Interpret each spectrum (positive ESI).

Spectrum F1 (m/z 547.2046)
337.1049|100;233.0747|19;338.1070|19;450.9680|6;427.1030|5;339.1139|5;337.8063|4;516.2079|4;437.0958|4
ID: Ranked ion formulas (unconfirmed): C28H32N2NaO8+ 0.14. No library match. RT = 82 s

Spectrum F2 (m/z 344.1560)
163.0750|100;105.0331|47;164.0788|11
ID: [M+H]+ of C20H22O5; a weak lead is Di(propylene glycol) dibenzoate, CC(COCC(C)OC(=O)c1ccccc1)OC(=O)c1ccccc1 or something close to it. What was isolated is the M+1 isotope of that ion. Estimated probability 0.59. RT = 124 s

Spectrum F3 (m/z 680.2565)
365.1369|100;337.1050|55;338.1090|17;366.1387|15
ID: Ranked ion formulas (unconfirmed): C32H42NO15+ 0.31. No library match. RT = 355 s

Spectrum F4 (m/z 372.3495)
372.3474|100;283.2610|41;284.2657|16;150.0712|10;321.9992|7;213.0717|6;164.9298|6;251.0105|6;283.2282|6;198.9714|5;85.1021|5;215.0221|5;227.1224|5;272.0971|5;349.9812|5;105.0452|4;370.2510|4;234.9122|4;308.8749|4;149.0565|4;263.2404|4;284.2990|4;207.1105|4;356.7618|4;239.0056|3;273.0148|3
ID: Best ion formula, uncertain: C22H46NO3+. This scan alone may not settle the call. RT = 376 s

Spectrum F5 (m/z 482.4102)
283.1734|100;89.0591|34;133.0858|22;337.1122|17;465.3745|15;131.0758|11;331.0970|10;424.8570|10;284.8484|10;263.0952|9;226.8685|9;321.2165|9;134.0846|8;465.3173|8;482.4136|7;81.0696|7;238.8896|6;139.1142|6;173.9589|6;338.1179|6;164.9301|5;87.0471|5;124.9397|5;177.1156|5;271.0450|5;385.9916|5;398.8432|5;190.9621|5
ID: Fragments with one fitting formula: 133.0858 C6H13O3+, 89.0591 C4H9O2+, 81.0696 C6H9+. No formula scored well. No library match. RT = 408 s

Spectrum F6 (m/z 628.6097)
628.6158|100 precursor;321.3247|37 C21H41N2+;308.2944|35 C20H38NO+;322.3311|16;309.2927|6;307.3202|4;319.3211|3;283.2596|3;292.1416|3;371.2188|3;314.7606|3;175.1384|3;306.2755|3;333.2160|3;101.0712|3 C4H9N2O+;337.0963|3;365.3705|3;190.1060|3;423.2534|3;265.7642|2;296.8774|2;317.0528|2;456.9866|2;626.5847|2;175.1075|2;278.8769|2;401.0979|2;288.8623|2
ID: Best ion formula, uncertain: C41H78N3O+. This scan alone may not settle the call. Estimated probability 0.69. RT = 435 s.
Candidates for C41H78N3O [M]+, with the chance of each: CCCCCCCCC=CCCCCCCCC(=O)NCC[N+]1(C)CCN=C1CCCCCCCC=CCCCCCCCC (26%); CCCCCCCCCCCCCCCC=CC(=O)NCC[N+]1(C)CCN=C1C=CCCCCCCCCCCCCCCC (5%); something else (69%)

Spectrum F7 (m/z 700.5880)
416.3165|100 C26H42NO3+;698.4572|35;341.2833|31 C24H37O+;698.9572|31;417.3135|19;323.2719|14 C24H35+;184.0667|9;121.1019|9 C9H13+;119.0820|9;337.1145|8;135.1193|7;76.0388|6 C2H6NO2+;163.1491|5;131.0954|5;161.1342|5;219.1711|5;252.1609|5;326.3166|5;332.2291|4;229.1485|4
ID: Ion C44H78NO5+, likely [M+H]+ of C44H77NO5; structure open. Class: Steroids and steroid derivatives. Estimated probability 0.81. RT = 525 s.
Candidates for C44H77NO5 [M+H]+, with the chance of each: CCCCCCCCCCCCCCCCCC(=O)OC1CCC2(C)C(CCC3C2CCC2(C)C(C(C)CCC(=O)NCC(=O)O)CCC32)C1 (38%); something else (62%)

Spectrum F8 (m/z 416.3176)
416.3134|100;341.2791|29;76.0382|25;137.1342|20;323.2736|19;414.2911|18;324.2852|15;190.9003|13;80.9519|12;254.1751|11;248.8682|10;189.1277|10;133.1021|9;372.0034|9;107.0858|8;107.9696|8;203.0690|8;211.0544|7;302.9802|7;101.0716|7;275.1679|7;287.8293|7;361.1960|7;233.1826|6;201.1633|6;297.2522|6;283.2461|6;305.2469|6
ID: Best ion formula, uncertain: C26H42NO3+. Possibly formed in the source. RT = 525 s

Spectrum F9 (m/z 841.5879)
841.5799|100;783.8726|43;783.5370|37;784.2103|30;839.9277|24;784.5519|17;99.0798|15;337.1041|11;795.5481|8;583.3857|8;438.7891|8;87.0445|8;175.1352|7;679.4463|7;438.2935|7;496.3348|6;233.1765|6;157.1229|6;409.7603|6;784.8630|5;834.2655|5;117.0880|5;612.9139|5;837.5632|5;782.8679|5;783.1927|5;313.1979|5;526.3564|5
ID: Mass differences fit C2H6O to 795.5481. Fragments with one fitting formula: 157.1229 C9H17O2+, 87.0445 C4H7O2+. No formula scored well. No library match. RT = 585 s

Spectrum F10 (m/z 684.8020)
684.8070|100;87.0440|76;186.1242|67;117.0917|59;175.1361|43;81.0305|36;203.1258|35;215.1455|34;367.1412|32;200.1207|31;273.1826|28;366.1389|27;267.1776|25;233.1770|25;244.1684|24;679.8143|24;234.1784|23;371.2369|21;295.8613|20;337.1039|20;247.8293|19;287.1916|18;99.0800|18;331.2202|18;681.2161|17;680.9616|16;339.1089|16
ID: Fragments with one fitting formula: 117.0917 C6H13O2+, 87.0440 C4H7O2+. No formula scored well. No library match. RT = 613 s

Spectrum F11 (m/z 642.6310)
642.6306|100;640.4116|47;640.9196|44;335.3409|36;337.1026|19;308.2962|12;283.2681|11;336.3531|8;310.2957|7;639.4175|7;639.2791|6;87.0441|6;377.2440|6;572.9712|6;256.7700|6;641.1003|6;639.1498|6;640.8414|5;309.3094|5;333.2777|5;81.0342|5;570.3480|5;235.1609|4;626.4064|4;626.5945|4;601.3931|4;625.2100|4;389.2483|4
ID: Fragments with one fitting formula: 87.0441 C4H7O2+, 81.0342 C5H5O+. No formula scored well. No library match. RT = 645 s

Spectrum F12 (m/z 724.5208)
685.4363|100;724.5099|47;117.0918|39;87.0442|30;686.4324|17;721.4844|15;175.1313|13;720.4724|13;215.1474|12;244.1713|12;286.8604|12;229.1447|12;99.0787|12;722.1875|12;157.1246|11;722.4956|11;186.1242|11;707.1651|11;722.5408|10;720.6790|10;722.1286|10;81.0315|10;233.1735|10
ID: Fragments with one fitting formula: 117.0918 C6H13O2+, 87.0442 C4H7O2+. No formula scored well. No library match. RT = 651 s

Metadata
Organism: Homo sapiens
Instrument: maXis
Material: feces
Study: Danone fermentation study
Accession: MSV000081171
